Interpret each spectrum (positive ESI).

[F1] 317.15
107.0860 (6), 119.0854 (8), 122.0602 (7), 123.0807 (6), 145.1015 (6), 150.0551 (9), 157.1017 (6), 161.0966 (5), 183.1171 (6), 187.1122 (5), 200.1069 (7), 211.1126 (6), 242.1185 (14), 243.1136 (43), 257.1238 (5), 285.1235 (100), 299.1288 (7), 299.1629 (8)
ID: Low-mass fragments fit 157.1017 C12H13+, 145.1015 C11H13+, 123.0807 C8H11O+, 122.0602 C7H8NO+, 119.0854 C9H11+, 107.0860 C8H11+. Observed at 6.3 min.

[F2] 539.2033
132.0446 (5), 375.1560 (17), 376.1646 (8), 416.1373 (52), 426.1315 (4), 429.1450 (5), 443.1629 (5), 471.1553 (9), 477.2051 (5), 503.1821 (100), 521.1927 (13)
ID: Unknown. Observed at 6.4 min.

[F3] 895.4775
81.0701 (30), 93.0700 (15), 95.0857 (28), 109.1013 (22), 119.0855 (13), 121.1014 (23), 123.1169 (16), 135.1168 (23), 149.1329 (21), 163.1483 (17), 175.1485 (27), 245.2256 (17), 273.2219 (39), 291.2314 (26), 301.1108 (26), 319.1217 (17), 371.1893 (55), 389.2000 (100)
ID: Low-mass fragments fit 163.1483 C12H19+, 149.1329 C11H17+, 135.1168 C10H15+, 123.1169 C9H15+, 121.1014 C9H13+, 119.0855 C9H11+, 109.1013 C8H13+, 95.0857 C7H11+, 93.0700 C7H9+, 81.0701 C6H9+. Observed at 6.5 min.

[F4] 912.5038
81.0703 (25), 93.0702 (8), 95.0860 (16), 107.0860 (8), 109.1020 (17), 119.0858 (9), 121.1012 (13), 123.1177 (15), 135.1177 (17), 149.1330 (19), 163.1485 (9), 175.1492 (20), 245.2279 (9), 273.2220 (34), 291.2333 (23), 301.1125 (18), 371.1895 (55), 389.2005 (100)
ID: Low-mass fragments fit 163.1485 C12H19+, 149.1330 C11H17+, 121.1012 C9H13+, 119.0858 C9H11+, 107.0860 C8H11+, 95.0860 C7H11+, 93.0702 C7H9+, 81.0703 C6H9+. Observed at 6.5 min.

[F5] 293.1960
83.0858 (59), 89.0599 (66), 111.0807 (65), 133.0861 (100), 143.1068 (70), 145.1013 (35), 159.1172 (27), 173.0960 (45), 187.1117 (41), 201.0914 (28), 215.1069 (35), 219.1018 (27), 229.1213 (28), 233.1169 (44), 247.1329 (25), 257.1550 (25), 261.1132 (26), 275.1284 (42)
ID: Low-mass fragments fit 143.1068 C8H15O2+, 133.0861 C6H13O3+, 89.0599 C4H9O2+, 83.0858 C6H11+. Possible markers: 133.0861 (polyethylene glycol unit), 89.0599 (polyethylene glycol unit). Observed at 6.6 min.

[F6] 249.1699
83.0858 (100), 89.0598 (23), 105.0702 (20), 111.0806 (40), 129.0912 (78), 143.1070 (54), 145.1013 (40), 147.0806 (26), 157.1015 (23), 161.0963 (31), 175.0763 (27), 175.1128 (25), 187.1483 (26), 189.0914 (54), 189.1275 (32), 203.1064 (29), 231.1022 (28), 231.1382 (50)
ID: Low-mass fragments fit 143.1070 C8H15O2+, 129.0912 C7H13O2+, 89.0598 C4H9O2+, 83.0858 C6H11+. Possible markers: 89.0598 (polyethylene glycol unit). Observed at 6.6 min.

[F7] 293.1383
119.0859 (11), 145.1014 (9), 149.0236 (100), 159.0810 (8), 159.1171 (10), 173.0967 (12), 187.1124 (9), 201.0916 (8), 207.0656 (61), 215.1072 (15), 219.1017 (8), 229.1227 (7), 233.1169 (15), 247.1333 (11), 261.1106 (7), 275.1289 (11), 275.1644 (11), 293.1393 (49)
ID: Low-mass fragments fit 159.1171 C12H15+, 145.1014 C11H13+, 119.0859 C9H11+. Observed at 6.7 min.

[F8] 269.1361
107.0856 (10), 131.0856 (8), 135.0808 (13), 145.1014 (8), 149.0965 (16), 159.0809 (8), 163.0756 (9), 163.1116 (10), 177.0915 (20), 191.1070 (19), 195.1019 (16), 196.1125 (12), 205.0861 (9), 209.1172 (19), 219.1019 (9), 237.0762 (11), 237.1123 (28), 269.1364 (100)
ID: Low-mass fragments fit 145.1014 C11H13+, 131.0856 C10H11+, 107.0856 C8H11+. Observed at 6.9 min.

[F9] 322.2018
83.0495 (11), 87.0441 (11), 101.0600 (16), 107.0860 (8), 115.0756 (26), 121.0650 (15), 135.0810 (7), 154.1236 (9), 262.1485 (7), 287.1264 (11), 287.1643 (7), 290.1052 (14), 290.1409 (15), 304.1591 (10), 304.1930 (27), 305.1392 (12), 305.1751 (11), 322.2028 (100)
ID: Low-mass fragments fit 135.0810 C9H11O+, 121.0650 C8H9O+, 115.0756 C6H11O2+, 107.0860 C8H11+, 101.0600 C5H9O2+, 87.0441 C4H7O2+, 83.0495 C5H7O+. Observed at 7.0 min.

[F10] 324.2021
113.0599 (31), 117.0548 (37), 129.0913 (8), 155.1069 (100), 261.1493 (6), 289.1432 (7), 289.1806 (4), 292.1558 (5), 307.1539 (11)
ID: Low-mass fragments fit 129.0913 C7H13O2+, 117.0548 C5H9O3+, 113.0599 C6H9O2+. Observed at 7.1 min.

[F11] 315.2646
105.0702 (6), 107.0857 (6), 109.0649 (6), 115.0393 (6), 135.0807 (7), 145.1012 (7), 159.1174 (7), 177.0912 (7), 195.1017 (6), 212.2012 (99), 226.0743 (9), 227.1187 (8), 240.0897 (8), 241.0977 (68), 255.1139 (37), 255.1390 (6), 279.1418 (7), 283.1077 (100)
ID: Low-mass fragments fit 115.0393 C5H7O3+, 109.0649 C7H9O+, 107.0857 C8H11+, 105.0702 C8H9+. Observed at 7.1 min.

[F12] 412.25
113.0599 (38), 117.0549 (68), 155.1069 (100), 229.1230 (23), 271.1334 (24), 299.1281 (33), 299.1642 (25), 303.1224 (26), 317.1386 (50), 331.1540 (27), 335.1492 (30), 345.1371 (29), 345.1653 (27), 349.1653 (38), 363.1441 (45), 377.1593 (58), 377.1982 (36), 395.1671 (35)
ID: Low-mass fragments fit 155.1069 C9H15O2+, 117.0549 C5H9O3+, 113.0599 C6H9O2+. Observed at 7.3 min.

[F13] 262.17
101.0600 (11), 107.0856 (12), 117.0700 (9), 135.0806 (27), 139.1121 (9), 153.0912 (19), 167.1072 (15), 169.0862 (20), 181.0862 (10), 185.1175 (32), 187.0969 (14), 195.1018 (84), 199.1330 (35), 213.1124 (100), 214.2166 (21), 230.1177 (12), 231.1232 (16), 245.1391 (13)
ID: Low-mass fragments fit 139.1121 C9H15O+. Observed at 7.4 min.

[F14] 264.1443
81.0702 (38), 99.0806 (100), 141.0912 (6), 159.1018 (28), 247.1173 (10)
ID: Low-mass fragments fit 159.1018 C8H15O3+, 141.0912 C8H13O2+, 99.0806 C6H11O+, 81.0702 C6H9+. Observed at 7.4 min.

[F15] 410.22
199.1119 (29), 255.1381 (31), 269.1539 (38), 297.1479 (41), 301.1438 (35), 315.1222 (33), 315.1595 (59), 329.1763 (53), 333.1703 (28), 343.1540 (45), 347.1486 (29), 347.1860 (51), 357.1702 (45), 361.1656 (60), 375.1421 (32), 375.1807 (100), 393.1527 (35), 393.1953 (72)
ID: Unassigned. Observed at 7.4 min.

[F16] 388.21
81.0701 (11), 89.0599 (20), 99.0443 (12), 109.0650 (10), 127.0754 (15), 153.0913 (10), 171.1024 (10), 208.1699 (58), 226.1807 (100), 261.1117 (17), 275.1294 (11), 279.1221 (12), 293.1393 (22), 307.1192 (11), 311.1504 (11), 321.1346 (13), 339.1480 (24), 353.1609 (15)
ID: Low-mass fragments fit 171.1024 C9H15O3+, 153.0913 C9H13O2+, 127.0754 C7H11O2+, 109.0650 C7H9O+, 99.0443 C5H7O2+, 89.0599 C4H9O2+, 81.0701 C6H9+. Possible markers: 89.0599 (polyethylene glycol unit). Observed at 7.5 min.

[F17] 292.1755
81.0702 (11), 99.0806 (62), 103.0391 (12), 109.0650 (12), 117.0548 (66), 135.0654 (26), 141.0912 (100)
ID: Low-mass fragments fit 141.0912 C8H13O2+, 135.0654 C5H11O4+, 117.0548 C5H9O3+, 103.0391 C4H7O3+, 99.0806 C6H11O+, 81.0702 C6H9+. Observed at 7.6 min.

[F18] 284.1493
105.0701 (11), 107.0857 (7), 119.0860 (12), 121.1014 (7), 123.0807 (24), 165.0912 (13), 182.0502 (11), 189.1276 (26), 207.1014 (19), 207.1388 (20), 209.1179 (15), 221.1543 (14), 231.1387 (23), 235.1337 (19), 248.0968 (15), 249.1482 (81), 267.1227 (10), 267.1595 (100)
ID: Low-mass fragments fit 123.0807 C8H11O+, 121.1014 C9H13+, 119.0860 C9H11+, 107.0857 C8H11+, 105.0701 C8H9+. Observed at 7.6 min.

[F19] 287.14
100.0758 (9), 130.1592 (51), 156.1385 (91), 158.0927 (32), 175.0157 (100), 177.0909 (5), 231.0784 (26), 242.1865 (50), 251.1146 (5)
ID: Low-mass fragments fit 100.0758 C5H10NO+. Observed at 7.6 min.

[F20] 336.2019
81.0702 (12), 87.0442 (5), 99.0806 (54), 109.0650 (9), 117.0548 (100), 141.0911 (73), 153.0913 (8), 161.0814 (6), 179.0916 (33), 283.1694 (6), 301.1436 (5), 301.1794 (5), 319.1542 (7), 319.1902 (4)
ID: Low-mass fragments fit 161.0814 C7H13O4+, 141.0911 C8H13O2+, 117.0548 C5H9O3+, 109.0650 C7H9O+, 99.0806 C6H11O+, 81.0702 C6H9+. Observed at 7.6 min.

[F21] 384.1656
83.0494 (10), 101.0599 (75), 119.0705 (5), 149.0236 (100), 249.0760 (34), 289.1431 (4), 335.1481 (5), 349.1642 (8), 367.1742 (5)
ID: Low-mass fragments fit 101.0599 C5H9O2+, 83.0494 C5H7O+. Observed at 7.6 min.

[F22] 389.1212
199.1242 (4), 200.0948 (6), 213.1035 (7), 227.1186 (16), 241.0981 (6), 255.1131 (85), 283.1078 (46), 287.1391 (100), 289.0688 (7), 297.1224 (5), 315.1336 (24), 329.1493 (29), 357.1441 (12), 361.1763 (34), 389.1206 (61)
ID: Unknown. Observed at 7.6 min.

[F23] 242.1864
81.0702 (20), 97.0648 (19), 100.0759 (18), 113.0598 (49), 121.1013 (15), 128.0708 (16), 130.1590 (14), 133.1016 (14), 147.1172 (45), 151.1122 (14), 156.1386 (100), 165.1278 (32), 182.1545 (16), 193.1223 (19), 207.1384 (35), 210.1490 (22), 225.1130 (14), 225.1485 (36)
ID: Low-mass fragments fit 165.1278 C11H17O+, 156.1386 C9H18NO+, 151.1122 C10H15O+, 147.1172 C11H15+, 130.1590 C8H20N+, 128.0708 C6H10NO2+, 121.1013 C9H13+, 113.0598 C6H9O2+, 100.0759 C5H10NO+, 97.0648 C6H9O+, 81.0702 C6H9+. Observed at 7.7 min.

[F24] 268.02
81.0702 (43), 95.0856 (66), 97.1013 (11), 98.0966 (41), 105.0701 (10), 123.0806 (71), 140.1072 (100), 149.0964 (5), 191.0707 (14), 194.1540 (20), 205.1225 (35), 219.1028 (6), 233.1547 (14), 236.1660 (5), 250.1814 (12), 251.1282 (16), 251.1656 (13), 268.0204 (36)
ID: No confident match or formula. Observed at 7.7 min.

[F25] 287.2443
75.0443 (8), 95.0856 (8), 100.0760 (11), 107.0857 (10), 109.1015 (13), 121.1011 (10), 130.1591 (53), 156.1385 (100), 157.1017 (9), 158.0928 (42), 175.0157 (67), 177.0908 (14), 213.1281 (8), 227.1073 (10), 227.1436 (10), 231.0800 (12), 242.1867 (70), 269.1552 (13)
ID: Low-mass fragments fit 158.0928 C6H12N3O2+, 156.1385 C9H18NO+, 130.1591 C8H20N+, 121.1011 C9H13+, 109.1015 C8H13+, 107.0857 C8H11+, 100.0760 C5H10NO+, 95.0856 C7H11+, 75.0443 C3H7O2+. Observed at 7.7 min.

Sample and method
Source given for the study: environmental samples
Mass spectrometer: Q Exactive
Setting: coral reef, Moorea
Material: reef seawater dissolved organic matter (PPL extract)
Extract: solid-phase extraction (PPL)
Title: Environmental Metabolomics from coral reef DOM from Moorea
